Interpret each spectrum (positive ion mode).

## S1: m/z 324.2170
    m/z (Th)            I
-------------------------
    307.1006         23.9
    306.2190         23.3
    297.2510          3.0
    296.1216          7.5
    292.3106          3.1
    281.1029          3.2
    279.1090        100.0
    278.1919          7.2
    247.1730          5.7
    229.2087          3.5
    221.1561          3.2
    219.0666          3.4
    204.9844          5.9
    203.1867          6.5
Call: Tentative composition C18H30NO4+. A better scan would help confirm this. Some main peaks are unassigned, so the spectrum may be mixed. Eluted at 13.4 min.

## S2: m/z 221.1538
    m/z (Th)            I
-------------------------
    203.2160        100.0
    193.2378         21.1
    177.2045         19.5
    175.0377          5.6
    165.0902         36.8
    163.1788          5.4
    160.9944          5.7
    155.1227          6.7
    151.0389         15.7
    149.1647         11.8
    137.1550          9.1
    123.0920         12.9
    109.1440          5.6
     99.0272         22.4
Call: The ion is C14H21O2+. A better scan would help confirm this. Some main peaks are unassigned, so the spectrum may be mixed. Eluted at 13.5 min.

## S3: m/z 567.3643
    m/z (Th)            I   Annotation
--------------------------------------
    567.3643        100.0 C30H51N2O8+ (precursor)
    511.3013          1.7
    485.2859         45.9 C24H41N2O8+ loss of C6H10
    445.2543          1.4
    367.2575          1.1
    327.2284          1.5
    324.2173          1.4
    284.1858          1.6
    202.1077         10.2  C9H16NO4+
    166.1595          1.2
    123.1168          2.5     C9H15+
Call: Ion C30H51N2O8+, likely [M+H]+ of C30H50N2O8; structure open. Eluted at 13.5 min.

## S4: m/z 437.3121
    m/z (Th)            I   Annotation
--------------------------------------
    392.2543        100.0 C21H34N3O4+ loss of C2H7N
    374.2436         50.0 C21H32N3O3+ loss of C2H9NO
    308.1967         87.6 C16H26N3O3+
Call: Tentative composition C23H41N4O4+. Eluted at 13.5 min.

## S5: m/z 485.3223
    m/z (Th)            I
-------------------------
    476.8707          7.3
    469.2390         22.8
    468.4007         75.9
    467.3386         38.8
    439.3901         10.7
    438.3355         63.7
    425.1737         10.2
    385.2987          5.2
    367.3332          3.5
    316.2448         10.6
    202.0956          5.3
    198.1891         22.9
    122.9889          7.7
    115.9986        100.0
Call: Tentative composition C25H45N2O7+. A better scan would help confirm this. Some main peaks are unassigned, so the spectrum may be mixed. Eluted at 13.6 min.

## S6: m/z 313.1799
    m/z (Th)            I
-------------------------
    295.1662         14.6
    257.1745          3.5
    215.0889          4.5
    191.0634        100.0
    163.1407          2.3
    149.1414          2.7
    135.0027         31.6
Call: The ion is C20H25O3+. A better scan would help confirm this. Some main peaks are unassigned, so the spectrum may be mixed. Eluted at 13.6 min.

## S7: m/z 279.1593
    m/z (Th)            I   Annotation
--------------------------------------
    261.2223          2.5
    179.1068          2.1
    149.0234        100.0    C8H5O3+
Call: Tentatively Dibutyl phthalate, CCCCOC(=O)c1ccccc1C(=O)OCCCC or a related isomer (C16H22O4, [M+H]+). Likely class: Benzene and substituted derivatives. Eluted at 13.6 min.
Chance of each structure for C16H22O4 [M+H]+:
Dibutyl phthalate, CCCCOC(=O)c1ccccc1C(=O)OCCCC 0.52
Diisobutyl phthalate, CC(C)COC(=O)c1ccccc1C(=O)OCC(C)C 0.07
MEHP, CCCCC(CC)COC(=O)c1ccccc1C(=O)O 0.05
other 0.36

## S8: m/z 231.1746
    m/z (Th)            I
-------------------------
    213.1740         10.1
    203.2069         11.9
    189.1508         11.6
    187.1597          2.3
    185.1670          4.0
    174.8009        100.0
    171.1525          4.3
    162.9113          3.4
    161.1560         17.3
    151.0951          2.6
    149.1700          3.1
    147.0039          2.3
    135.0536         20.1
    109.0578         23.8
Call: Tentative composition C16H23O+. A better scan would help confirm this. Some main peaks are unassigned, so the spectrum may be mixed. Eluted at 13.7 min.

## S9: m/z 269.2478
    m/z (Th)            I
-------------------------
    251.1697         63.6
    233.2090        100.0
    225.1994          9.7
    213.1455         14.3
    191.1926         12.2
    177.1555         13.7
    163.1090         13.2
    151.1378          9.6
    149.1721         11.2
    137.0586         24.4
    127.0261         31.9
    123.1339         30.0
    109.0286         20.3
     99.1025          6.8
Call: The ion is C17H33O2+. A better scan would help confirm this. Some main peaks are unassigned, so the spectrum may be mixed. Eluted at 13.7 min.

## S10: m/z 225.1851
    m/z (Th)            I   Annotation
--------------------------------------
    225.1847        100.0 C14H25O2+ (precursor)
    207.1744         30.6 C14H23O+ loss of H2O
    189.1639         16.5 C14H21+ loss of 2 H2O
    179.1795         26.5 C13H23+ loss of CH2O2
    166.9573         49.6
    151.1117          8.2 C10H15O+ loss of C4H10O
    141.0912          7.5 C8H13O2+ loss of C6H12
    137.1328          7.3 C10H17+ loss of C4H8O2
    137.0962         32.5 C9H13O+ loss of C5H12O
    123.1168         15.4     C9H15+
    123.0805          7.2    C8H11O+
    109.1011         24.0     C8H13+
    105.0334         21.3
     95.0852         12.3     C7H11+
Call: Ion C14H25O2+, likely [M+H]+ of C14H24O2; structure open. Eluted at 13.8 min.

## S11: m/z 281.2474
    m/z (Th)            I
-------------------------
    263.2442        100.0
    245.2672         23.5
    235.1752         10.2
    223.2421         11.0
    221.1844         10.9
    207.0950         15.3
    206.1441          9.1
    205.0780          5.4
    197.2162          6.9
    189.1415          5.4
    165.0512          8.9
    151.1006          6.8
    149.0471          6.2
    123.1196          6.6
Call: Tentative composition C18H33O2+. Some main peaks are unassigned, so the spectrum may be mixed. Eluted at 13.9 min.

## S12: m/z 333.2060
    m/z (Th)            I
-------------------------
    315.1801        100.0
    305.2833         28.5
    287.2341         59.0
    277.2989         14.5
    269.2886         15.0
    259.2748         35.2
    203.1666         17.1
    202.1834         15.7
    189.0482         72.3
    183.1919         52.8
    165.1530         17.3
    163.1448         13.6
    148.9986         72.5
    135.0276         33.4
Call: The ion is C20H29O4+. A better scan would help confirm this. Some main peaks are unassigned, so the spectrum may be mixed. Eluted at 14.0 min.

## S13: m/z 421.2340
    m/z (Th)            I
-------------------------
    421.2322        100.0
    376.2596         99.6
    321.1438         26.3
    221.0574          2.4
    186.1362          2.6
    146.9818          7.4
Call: The ion is C18H39NaO7P+. Eluted at 14.0 min.

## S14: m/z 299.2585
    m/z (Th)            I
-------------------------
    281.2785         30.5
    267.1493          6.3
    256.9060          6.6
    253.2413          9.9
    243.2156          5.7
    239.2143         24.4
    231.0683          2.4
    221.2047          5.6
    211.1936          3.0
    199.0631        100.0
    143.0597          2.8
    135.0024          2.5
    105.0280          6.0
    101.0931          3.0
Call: Tentative composition C18H35O3+. A better scan would help confirm this. Some main peaks are unassigned, so the spectrum may be mixed. Eluted at 14.0 min.

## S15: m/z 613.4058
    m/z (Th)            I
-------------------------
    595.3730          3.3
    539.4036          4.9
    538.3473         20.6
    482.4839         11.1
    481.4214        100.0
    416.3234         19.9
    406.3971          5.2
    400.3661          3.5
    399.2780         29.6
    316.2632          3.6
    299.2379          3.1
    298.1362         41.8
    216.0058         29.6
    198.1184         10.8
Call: Tentative composition C32H57N2O9+. A better scan would help confirm this. Eluted at 14.3 min.

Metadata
Organism or sample type: Homo sapiens
MS platform: LTQ Orbitrap Velos
Sample: treatment: mock infection (no virus); material: primary lung fibroblasts; method: lipidomics LC-MS/MS, positive mode, HSS T3, LTQ Orbitrap Velos; time: 48 h
Data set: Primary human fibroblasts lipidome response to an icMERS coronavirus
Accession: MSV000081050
